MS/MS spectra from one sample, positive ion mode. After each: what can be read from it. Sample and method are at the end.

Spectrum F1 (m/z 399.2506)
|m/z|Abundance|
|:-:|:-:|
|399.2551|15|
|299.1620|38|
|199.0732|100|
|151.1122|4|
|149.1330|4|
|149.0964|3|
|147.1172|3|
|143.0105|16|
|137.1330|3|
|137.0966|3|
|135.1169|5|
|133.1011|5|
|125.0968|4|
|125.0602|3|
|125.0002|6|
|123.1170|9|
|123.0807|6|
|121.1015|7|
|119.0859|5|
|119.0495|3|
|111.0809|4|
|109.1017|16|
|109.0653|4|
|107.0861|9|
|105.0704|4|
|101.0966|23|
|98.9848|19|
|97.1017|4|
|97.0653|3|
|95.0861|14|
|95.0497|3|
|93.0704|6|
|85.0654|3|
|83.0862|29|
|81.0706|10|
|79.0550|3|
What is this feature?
Main product ions: 299.1620 C12H28O6P+, 199.0732 C6H16O5P+. Likely Tri(butoxyethyl)phosphate, CCCCOCCOP(=O)(OCCOCCCC)OCCOCCCC (C18H39O7P, [M+H]+). Class: Organic phosphoric acids and derivatives. It comes off at 10.5 min.
Structure candidates for C18H39O7P [M+H]+, most likely first: 0.86 Tri(butoxyethyl)phosphate, CCCCOCCOP(=O)(OCCOCCCC)OCCOCCCC; 0.14 none of these

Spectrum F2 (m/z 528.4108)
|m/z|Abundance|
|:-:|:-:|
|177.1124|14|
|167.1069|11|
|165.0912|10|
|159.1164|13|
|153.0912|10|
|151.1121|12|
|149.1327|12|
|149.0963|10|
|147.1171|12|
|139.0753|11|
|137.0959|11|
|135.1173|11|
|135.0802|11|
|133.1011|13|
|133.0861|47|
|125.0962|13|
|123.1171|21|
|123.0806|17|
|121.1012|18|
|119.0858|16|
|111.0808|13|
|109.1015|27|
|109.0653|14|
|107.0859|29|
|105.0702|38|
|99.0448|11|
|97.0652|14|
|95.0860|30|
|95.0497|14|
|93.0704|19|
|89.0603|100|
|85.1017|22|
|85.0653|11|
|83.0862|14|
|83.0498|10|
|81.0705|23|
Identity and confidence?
Tentative composition C26H58NO9+. It comes off at 10.3 min.
Structure candidates for C26H54O9 [M+NH4]+, most likely first: 0.29 CCCCCCCCCCOCCOCCOCCOCCOCCOCCOCCOCCO; 0.71 none of these

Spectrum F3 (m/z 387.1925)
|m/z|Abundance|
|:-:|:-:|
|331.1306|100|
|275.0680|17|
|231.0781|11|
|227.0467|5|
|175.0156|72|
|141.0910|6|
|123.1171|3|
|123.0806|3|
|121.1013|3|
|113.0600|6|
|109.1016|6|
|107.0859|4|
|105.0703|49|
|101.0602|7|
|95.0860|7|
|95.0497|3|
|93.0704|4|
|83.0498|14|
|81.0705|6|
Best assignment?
Losses from the precursor: C4H8 to 331.1306. Tentative composition C21H27N2O5+. A better scan would help confirm this. It comes off at 10.5 min.

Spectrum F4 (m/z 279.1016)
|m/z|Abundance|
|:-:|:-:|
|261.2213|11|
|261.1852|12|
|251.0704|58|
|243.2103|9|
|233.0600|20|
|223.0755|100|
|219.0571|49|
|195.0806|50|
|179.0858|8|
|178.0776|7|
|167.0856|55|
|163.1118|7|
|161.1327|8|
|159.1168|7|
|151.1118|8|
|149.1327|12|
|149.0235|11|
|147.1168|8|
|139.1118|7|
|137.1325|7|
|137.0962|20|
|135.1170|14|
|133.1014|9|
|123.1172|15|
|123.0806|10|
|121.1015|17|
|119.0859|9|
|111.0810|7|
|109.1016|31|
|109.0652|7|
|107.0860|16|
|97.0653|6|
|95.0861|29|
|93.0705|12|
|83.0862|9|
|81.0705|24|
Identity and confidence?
Losses from the precursor: C2H4 to 251.0704, C2H6O to 233.0600. Ranked ion formulas (unconfirmed): C18H15O3+ (score 0.85, explains 83%); C10H19N2O5S+ (score 0.08, explains 90%). Under C18H15O3+: assigned ions: 251.0704 C16H11O3+, 233.0600 C16H9O2+, 223.0755 C15H11O2+, 195.0806 C14H11O+, 167.0856 C13H11+, 81.0705 C6H9+. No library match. It comes off at 10.2 min.

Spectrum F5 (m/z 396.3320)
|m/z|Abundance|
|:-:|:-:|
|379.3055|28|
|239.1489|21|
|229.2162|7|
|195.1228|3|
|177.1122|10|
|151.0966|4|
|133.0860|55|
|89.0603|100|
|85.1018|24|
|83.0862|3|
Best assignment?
Losses from the precursor: NH3 to 379.3055. Peaks explained: 379.3055 C20H43O6+, 239.1489 C10H23O6+, 89.0603 C4H9O2+, 85.1018 C6H13+. [M+NH4]+ of C20H42O6; a weak lead is 2-[2-[2-[2-(2-decoxyethoxy)ethoxy]ethoxy]ethoxy]ethanol, CCCCCCCCCCOCCOCCOCCOCCOCCO or something close to it. Class: Organooxygen compounds. It comes off at 10.3 min.
Structure candidates for C20H42O6 [M+NH4]+, most likely first: 0.51 2-[2-[2-[2-(2-decoxyethoxy)ethoxy]ethoxy]ethoxy]ethanol, CCCCCCCCCCOCCOCCOCCOCCOCCO; 0.06 CCCCC(C)CCCCOCCOCCOCCOCCOCCO; 0.05 CCCCCCC(C)CCOCCOCCOCCOCCOCCO; 0.04 CC(C)CCCCCCCOCCOCCOCCOCCOCCO; 0.04 CCCCCC(C)CCCOCCOCCOCCOCCOCCO; 0.30 none of these

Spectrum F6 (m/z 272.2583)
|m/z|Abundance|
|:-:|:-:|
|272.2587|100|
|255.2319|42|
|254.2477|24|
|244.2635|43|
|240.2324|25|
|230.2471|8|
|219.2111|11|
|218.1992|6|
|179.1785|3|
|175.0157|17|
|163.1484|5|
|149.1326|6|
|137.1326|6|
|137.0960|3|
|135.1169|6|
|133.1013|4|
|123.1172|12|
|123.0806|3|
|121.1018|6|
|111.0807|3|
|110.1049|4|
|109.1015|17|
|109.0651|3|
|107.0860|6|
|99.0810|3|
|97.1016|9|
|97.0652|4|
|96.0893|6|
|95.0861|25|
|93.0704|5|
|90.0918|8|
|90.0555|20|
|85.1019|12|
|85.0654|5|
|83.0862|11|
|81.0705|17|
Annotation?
Losses from the precursor: NH3 to 255.2319, H2O to 254.2477, CO to 244.2635, CH4O to 240.2324. Assigned ions: 255.2319 C16H31O2+, 244.2635 C15H34NO+. Tentatively the lipid NAE 14:0 (C16H33NO2, [M+H]+). It comes off at 10.4 min.

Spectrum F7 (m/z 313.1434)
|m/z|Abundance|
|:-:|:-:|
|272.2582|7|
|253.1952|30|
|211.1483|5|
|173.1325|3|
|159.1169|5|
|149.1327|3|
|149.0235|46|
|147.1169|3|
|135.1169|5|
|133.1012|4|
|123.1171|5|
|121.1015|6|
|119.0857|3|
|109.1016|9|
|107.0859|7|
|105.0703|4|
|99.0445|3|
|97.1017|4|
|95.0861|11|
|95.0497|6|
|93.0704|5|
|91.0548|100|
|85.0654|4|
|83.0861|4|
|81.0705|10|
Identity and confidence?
Fragment formulas: 149.0235 C8H5O3+, 95.0861 C7H11+, 91.0548 C7H7+, 81.0705 C6H9+. [M+H]+ of C19H20O4; a weak lead is Benzyl butyl phthalate, CCCCOC(=O)c1ccccc1C(=O)OCc1ccccc1 or something close to it. Class: Benzene and substituted derivatives. It comes off at 10.5 min.
Structure candidates for C19H20O4 [M+H]+, most likely first: 0.44 Benzyl butyl phthalate, CCCCOC(=O)c1ccccc1C(=O)OCc1ccccc1; 0.06 Neopentyl glycol dibenzoate, CC(C)(COC(=O)c1ccccc1)COC(=O)c1ccccc1; 0.50 none of these

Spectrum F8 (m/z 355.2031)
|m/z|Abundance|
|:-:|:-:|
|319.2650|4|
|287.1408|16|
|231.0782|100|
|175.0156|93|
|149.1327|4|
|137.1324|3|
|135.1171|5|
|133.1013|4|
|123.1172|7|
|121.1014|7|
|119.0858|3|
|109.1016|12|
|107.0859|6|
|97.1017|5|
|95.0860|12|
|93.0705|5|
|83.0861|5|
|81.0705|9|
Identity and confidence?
Losses from the precursor: C5H8 to 287.1408. Low-mass fragments fit 123.1172 C9H15+, 109.1016 C8H13+, 107.0859 C8H11+, 95.0860 C7H11+, 93.0705 C7H9+, 83.0861 C6H11+, 81.0705 C6H9+. Ranked ion formulas (unconfirmed): C19H32O4P+ (score 0.33, explains 97%). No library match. It comes off at 10.5 min.

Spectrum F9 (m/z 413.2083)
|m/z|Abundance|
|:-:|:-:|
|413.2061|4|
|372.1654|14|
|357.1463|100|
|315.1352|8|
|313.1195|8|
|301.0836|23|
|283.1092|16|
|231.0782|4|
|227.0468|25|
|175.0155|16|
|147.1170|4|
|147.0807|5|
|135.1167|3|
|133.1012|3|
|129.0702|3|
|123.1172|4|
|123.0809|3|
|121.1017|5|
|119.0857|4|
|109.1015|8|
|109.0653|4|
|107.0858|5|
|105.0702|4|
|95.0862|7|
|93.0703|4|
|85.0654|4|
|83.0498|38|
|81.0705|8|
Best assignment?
Losses from the precursor: C4H8 to 357.1463. Main product ions: 357.1463 C17H26O6P+, 227.0468 C10H12O4P+, 83.0498 C5H7O+. Tentative composition C21H34O6P+. It comes off at 10.4 min.

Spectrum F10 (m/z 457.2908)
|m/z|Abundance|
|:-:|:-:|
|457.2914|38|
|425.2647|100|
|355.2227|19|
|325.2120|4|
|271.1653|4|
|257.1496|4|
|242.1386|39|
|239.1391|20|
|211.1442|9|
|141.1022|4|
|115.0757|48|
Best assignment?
Losses from the precursor: CH4O to 425.2647. Assigned ions: 425.2647 C22H37N2O6+, 242.1386 C12H20NO4+, 239.1391 C12H19N2O3+, 115.0757 C6H11O2+. Tentative composition C23H41N2O7+. It comes off at 10.3 min.

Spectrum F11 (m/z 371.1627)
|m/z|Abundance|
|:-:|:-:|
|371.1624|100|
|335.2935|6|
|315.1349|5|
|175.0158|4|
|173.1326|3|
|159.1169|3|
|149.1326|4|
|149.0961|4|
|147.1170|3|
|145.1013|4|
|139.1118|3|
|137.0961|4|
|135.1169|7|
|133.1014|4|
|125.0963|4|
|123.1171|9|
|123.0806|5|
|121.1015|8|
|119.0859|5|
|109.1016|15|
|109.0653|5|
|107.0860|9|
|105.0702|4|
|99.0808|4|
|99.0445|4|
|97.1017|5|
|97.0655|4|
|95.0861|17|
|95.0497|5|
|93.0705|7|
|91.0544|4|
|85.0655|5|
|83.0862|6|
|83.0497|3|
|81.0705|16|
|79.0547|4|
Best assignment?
Low-mass fragments fit 135.1169 C10H15+, 123.1171 C9H15+, 109.1016 C8H13+, 107.0860 C8H11+, 95.0861 C7H11+, 93.0705 C7H9+, 83.0862 C6H11+, 81.0705 C6H9+. Formula: undetermined. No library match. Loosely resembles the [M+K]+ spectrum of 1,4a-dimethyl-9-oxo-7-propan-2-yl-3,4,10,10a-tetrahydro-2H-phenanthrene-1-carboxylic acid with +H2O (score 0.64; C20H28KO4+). It comes off at 10.4 min.

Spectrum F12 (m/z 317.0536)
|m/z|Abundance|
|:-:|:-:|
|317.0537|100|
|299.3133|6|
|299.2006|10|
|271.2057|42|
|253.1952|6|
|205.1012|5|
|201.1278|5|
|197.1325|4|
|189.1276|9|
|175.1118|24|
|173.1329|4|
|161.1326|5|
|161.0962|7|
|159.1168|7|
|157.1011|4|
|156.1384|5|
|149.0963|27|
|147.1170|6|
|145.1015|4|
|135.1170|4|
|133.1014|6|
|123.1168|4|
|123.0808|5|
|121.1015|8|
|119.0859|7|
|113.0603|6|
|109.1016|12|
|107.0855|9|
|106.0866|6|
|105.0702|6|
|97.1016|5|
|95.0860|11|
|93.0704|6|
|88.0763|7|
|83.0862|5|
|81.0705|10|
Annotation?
Low-mass fragments fit 113.0603 C6H9O2+, 109.1016 C8H13+, 107.0855 C8H11+, 106.0866 C4H12NO2+, 95.0860 C7H11+, 93.0704 C7H9+, 88.0763 C4H10NO+, 81.0705 C6H9+. Formula: undetermined. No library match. It comes off at 10.2 min.

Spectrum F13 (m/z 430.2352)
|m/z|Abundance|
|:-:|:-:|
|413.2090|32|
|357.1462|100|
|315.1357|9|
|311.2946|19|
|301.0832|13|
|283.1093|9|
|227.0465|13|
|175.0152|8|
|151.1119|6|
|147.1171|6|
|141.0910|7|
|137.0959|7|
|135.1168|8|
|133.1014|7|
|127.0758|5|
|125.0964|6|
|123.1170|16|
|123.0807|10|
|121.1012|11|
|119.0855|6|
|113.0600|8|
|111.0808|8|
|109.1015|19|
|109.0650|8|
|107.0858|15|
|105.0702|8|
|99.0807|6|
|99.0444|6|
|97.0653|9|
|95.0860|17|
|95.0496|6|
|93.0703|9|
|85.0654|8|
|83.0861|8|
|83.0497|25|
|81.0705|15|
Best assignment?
Losses from the precursor: NH3 to 413.2090. Low-mass fragments fit 123.1170 C9H15+, 109.1015 C8H13+, 107.0858 C8H11+, 97.0653 C6H9O+, 95.0860 C7H11+, 93.0703 C7H9+, 83.0497 C5H7O+, 81.0705 C6H9+. Formula: undetermined. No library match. It comes off at 10.4 min.

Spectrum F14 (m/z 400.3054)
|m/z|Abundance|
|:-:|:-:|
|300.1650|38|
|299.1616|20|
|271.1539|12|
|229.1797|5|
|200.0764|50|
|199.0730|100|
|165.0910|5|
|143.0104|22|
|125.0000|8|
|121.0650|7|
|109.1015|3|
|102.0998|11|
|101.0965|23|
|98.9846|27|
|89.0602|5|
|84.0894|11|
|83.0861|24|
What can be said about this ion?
Fragment formulas: 271.1539 C14H23O5+, 121.0650 C8H9O+, 101.0965 C6H13O+, 83.0861 C6H11+. C22H42NO5+; most likely C22H38O5 as [M+NH4]+. No structure assigned. Some main peaks are unassigned, so the spectrum may be mixed. It comes off at 10.4 min.

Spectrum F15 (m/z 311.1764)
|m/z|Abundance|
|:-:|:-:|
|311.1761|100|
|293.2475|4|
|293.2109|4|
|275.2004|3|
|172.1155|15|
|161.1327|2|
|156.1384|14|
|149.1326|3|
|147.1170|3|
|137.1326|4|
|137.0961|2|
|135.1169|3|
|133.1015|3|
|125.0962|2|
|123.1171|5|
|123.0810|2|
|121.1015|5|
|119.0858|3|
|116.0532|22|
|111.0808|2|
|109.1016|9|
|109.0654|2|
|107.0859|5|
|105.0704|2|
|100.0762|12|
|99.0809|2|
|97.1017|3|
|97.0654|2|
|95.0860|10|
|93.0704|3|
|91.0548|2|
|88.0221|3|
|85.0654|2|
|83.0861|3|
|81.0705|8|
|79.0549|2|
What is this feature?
Losses from the precursor: HCl to 275.2004. Low-mass fragments fit 156.1384 C9H18NO+, 137.1326 C10H17+, 123.1171 C9H15+, 109.1016 C8H13+, 107.0859 C8H11+, 100.0762 C5H10NO+, 95.0860 C7H11+, 81.0705 C6H9+. Formula: undetermined. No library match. It comes off at 10.2 min.

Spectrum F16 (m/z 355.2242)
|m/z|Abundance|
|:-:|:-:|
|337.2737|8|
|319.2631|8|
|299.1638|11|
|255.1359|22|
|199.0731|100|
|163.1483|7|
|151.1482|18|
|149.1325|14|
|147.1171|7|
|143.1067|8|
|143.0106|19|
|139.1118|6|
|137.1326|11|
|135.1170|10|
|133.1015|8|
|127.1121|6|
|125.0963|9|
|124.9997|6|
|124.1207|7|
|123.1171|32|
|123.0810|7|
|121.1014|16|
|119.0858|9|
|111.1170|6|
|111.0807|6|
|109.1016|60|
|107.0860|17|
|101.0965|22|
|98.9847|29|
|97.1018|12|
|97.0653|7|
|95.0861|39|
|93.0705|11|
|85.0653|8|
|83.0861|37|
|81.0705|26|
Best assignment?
Fragment formulas: 199.0731 C6H16O5P+, 109.1016 C8H13+, 95.0861 C7H11+. C16H36O6P+; most likely C16H35O6P as [M+H]+. No structure assigned. It comes off at 10.3 min.
Structure candidates for C16H35O6P [M+H]+, most likely first: 0.21 CCCCOCCOP(=O)(OCCCC)OCCOCCCC (in silico); 0.79 none of these

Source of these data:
Organism listed for the study: Lingulodinium
Instrument: Q Exactive
Preparation in this study: PPL solid-phase extraction of seawater DOM and sea spray aerosol samples; untargeted LC-MS/MS on a Q Exactive in positive mode.
Study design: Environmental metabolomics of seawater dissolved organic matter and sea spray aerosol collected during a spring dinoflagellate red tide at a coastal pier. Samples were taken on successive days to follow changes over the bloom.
Material: sea spray aerosol (PPL extracted)
Setting: coastal pier, red tide bloom
Method: positive mode
Dataset: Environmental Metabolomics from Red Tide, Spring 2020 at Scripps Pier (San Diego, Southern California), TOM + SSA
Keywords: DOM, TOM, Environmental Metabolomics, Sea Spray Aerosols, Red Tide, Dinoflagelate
